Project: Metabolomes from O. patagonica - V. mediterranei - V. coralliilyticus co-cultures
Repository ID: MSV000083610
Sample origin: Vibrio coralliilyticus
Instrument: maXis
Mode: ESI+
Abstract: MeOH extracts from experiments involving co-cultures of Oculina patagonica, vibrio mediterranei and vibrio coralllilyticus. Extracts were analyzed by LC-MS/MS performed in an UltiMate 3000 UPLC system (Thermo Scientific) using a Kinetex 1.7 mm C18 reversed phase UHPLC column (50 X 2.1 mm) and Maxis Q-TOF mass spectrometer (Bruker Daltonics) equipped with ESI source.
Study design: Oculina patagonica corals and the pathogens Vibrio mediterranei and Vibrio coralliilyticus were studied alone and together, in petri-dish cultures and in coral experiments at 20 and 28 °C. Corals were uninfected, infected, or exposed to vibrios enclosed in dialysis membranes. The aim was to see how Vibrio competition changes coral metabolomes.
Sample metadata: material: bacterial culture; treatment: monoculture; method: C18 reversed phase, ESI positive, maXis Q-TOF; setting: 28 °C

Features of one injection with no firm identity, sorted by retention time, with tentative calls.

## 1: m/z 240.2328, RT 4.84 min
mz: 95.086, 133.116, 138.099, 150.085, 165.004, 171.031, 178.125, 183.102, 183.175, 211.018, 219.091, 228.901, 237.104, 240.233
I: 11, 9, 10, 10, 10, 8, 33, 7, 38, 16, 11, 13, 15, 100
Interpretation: Tentative composition C15H30NO+. This scan alone may not settle the call.

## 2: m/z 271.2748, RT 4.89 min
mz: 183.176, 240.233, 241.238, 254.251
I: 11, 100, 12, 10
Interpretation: Precursor loses CH5N to 240.233. Formula candidates: C16H35N2O+ (53% of fragment height). The first would be C16H34N2O as [M+H]+. If C16H35N2O+: fragment formulas: 240.233 C15H30NO+, 183.176 C12H23O+. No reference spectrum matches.

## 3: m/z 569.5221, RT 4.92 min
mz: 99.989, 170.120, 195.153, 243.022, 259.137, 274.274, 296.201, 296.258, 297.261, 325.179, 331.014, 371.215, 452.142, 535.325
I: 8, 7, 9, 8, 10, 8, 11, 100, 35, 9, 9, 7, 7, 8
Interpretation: Tentatively Lauryldiethanolamine, CCCCCCCCCCCCN(CCO)CCO or a related isomer (C16H35NO2, [2M+Na]+). This ion alone may not settle the call. Estimated probability 0.63.
Fragment ions: m/z 274.274 C16H36NO2+

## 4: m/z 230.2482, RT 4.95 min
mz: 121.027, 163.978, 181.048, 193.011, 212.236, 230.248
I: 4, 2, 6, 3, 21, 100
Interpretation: C14H32NO+; most likely C14H31NO as [M+H]+. No structure assigned. Estimated probability 0.86.
Possible structures for C14H31NO [M+H]+ (probability): 12-(dimethylamino)dodecan-6-ol, CCCCCC(O)CCCCCCN(C)C 18% | 14-aminotetradecan-1-ol, NCCCCCCCCCCCCCCO 12% | not listed 70%
Fragment ions: m/z 212.236 C14H30N+ (H2O lost) | m/z 230.248 C14H32NO+ precursor

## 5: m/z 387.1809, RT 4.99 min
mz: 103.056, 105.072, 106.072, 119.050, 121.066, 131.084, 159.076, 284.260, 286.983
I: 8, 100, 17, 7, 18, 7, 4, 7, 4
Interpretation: Tentative composition C22H27O6+. This scan alone may not settle the call. Some main peaks are unassigned, so the spectrum may be mixed.

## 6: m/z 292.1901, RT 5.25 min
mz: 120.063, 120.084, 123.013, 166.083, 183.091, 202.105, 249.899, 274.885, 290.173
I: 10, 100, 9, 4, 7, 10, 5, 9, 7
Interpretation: Tentative composition C17H26NO3+. Some main peaks are unassigned, so the spectrum may be mixed.

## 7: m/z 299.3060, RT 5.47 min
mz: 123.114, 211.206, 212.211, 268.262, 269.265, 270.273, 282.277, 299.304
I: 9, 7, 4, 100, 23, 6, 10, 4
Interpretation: Formula candidates: C18H39N2O+ (41% of fragment height). The first would be C18H38N2O as [M+H]+. If C18H39N2O+: fragments: 282.277 C18H36NO+, 268.262 C17H34NO+, 211.206 C14H27O+. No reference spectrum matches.

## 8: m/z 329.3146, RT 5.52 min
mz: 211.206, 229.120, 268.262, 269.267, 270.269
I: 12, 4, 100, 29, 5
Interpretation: Likely N,N-dimethyl-3-(tetradecanoylamino)propan-1-amine oxide, CCCCCCCCCCCCCC(=O)NCCC[N+](C)(C)[O-] or a close isomer (C19H40N2O2, [M+H]+). Class: Fatty Acyls. Estimated probability 0.80.
Possible structures for C19H40N2O2 [M+H]+ (probability): N,N-dimethyl-3-(tetradecanoylamino)propan-1-amine oxide, CCCCCCCCCCCCCC(=O)NCCC[N+](C)(C)[O-] 80% | not listed 20%
Fragment ions: m/z 211.206 C14H27O+ | m/z 268.262 C17H34NO+ (C2H7NO lost)

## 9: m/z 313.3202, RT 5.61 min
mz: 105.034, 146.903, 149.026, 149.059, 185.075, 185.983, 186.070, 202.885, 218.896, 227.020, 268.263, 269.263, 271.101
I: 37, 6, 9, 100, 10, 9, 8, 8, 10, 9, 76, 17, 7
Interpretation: Tentative composition C19H41N2O+. Some main peaks are unassigned, so the spectrum may be mixed.

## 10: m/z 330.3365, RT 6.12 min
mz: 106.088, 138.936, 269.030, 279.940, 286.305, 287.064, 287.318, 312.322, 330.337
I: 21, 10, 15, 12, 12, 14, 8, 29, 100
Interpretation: Tentative composition C20H44NO2+.

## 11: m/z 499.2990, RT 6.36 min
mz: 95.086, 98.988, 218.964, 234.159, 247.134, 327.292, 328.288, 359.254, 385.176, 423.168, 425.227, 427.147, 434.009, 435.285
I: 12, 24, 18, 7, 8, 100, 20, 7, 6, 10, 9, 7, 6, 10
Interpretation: Tentatively the lipid LPG 17:0 (C23H47O9P, [M+H]+). This scan alone may not settle the call. Estimated probability 0.68.
Fragment ions: m/z 95.086 C7H11+ | m/z 247.134 C15H19O3+ | m/z 327.292 C20H39O3+ | m/z 425.227 C19H38O8P+ (C4H10O lost) | m/z 435.285 C22H44O6P+ (CH2O2 + H2O lost)

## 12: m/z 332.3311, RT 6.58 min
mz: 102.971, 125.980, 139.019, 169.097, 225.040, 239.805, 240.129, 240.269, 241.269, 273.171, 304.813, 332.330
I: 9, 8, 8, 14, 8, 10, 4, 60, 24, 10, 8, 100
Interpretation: Tentatively Benzyl-dimethyl-tetradecylammonium, CCCCCCCCCCCCCC[N+](C)(C)Cc1ccccc1 or a related isomer (C23H42N, [M]+).

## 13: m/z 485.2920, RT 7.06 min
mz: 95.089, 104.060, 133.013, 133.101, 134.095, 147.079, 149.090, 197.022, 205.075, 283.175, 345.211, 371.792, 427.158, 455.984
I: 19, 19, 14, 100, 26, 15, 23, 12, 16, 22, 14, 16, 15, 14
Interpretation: Tentative composition C29H41O6+. This scan alone may not settle the call. Some main peaks are unassigned, so the spectrum may be mixed.

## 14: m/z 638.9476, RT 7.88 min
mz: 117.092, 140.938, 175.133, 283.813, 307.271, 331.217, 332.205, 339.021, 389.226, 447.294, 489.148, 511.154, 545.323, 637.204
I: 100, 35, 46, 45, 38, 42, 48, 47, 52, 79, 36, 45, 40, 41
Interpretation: Low-mass fragments fit 117.092 C6H13O2+. No confident formula. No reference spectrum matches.

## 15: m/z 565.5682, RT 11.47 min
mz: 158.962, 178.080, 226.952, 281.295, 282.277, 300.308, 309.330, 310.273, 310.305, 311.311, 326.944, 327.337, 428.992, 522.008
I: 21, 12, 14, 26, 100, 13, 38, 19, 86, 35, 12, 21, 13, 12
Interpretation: Tentative composition C36H73N2O2+. Some main peaks are unassigned, so the spectrum may be mixed.

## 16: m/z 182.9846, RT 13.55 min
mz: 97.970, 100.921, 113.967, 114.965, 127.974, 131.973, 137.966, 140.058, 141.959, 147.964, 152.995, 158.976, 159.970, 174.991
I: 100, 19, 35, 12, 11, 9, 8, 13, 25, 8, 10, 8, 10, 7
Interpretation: Likely inorganic or metal-containing ion. Estimated probability 0.80.
